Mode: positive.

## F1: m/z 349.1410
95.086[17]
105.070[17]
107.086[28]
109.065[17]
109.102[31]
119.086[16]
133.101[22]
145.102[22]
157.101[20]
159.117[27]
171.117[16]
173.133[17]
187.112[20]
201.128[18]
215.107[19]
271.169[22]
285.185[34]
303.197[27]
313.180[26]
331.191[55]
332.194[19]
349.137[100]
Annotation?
Fragments with one fitting formula: 173.133 C13H17+, 171.117 C13H15+, 159.117 C12H15+, 157.101 C12H13+, 133.101 C10H13+, 119.086 C9H11+, 109.102 C8H13+, 109.065 C7H9O+, 107.086 C8H11+, 105.070 C8H9+, 95.086 C7H11+. Formula: undetermined. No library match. RT = 554 s

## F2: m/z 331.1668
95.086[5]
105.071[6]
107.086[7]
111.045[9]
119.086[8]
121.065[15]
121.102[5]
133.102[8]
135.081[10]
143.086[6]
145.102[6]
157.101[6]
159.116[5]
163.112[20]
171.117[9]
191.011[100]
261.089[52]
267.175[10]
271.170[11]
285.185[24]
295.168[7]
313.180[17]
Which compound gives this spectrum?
C16H28O5P+; most likely C16H27O5P as [M+H]+. No structure assigned. (p = 0.84). RT = 548 s.
Peak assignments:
261.089 C11H18O5P+ loss of C5H10
191.011 C6H8O5P+
171.117 C13H15+
163.112 C11H15O+
159.116 C12H15+
157.101 C12H13+
143.086 C11H11+
135.081 C9H11O+
133.102 C10H13+
121.102 C9H13+
121.065 C8H9O+
119.086 C9H11+
111.045 C6H7O2+
107.086 C8H11+
105.071 C8H9+
95.086 C7H11+

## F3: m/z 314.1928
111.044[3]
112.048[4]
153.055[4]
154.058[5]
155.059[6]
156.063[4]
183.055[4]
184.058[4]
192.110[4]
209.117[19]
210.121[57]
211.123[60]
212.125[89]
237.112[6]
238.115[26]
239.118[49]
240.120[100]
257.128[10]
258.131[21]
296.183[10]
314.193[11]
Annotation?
Precursor loses H2O to 296.183, C4H8 to 258.131. Formula: undetermined. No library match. RT = 553 s

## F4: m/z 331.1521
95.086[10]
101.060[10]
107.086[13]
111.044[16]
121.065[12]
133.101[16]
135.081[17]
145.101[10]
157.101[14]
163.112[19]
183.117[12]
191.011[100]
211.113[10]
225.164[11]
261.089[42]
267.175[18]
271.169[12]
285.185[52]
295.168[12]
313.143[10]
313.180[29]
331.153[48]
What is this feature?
Precursor loses H2O to 313.143. Fragments with one fitting formula: 135.081 C9H11O+, 133.101 C10H13+, 121.065 C8H9O+, 111.044 C6H7O2+, 107.086 C8H11+, 101.060 C5H9O2+, 95.086 C7H11+. Formula: undetermined. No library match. RT = 549 s

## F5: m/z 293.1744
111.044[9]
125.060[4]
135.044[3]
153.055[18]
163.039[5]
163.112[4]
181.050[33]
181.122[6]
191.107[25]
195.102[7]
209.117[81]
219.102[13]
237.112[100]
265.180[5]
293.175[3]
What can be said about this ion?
C17H25O4+; most likely C17H24O4 as [M+H]+. No structure assigned. (p = 0.84). RT = 553 s.
Peak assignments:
293.175 precursor
237.112 C13H17O4+ loss of C4H8
219.102 C13H15O3+ loss of C4H10O
209.117 C12H17O3+ loss of C5H8O
195.102 C11H15O3+ loss of C6H10O
191.107 C12H15O2+
181.122 C11H17O2+
181.050 C9H9O4+
163.039 C9H7O3+
153.055 C8H9O3+
125.060 C7H9O2+
111.044 C6H7O2+

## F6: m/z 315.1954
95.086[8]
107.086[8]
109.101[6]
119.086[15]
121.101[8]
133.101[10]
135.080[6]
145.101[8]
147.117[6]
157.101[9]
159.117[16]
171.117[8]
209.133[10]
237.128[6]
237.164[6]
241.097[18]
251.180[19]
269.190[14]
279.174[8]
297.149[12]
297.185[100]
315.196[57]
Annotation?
Ion formula C20H27O3+; adduct and structure open. RT = 548 s

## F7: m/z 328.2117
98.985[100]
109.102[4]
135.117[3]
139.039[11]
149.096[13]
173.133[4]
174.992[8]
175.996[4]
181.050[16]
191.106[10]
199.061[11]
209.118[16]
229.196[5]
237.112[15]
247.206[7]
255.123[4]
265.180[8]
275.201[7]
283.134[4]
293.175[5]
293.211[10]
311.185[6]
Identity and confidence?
Ion formula probably C17H30NO5+. This ion alone may not settle the call. Much of the strong signal is not assigned to this ion. RT = 556 s

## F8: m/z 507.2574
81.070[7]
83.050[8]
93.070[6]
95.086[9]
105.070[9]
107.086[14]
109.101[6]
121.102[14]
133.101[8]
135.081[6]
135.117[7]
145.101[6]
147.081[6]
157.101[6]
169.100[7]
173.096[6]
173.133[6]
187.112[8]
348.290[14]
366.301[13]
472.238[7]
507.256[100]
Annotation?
Tentatively the lipid MGMG 16:4 (C25H40O9, [M+Na]+). This ion alone may not settle the call. (p = 0.52). RT = 551 s.
Peak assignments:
507.256 precursor
187.112 C13H15O+
173.133 C13H17+
173.096 C12H13O+
147.081 C10H11O+
135.117 C10H15+
135.081 C9H11O+
133.101 C10H13+
121.102 C9H13+
109.101 C8H13+
107.086 C8H11+
105.070 C8H9+
95.086 C7H11+
93.070 C7H9+
83.050 C5H7O+
81.070 C6H9+

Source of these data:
Source given for the study: environmental samples
MS platform: Q Exactive
Preparation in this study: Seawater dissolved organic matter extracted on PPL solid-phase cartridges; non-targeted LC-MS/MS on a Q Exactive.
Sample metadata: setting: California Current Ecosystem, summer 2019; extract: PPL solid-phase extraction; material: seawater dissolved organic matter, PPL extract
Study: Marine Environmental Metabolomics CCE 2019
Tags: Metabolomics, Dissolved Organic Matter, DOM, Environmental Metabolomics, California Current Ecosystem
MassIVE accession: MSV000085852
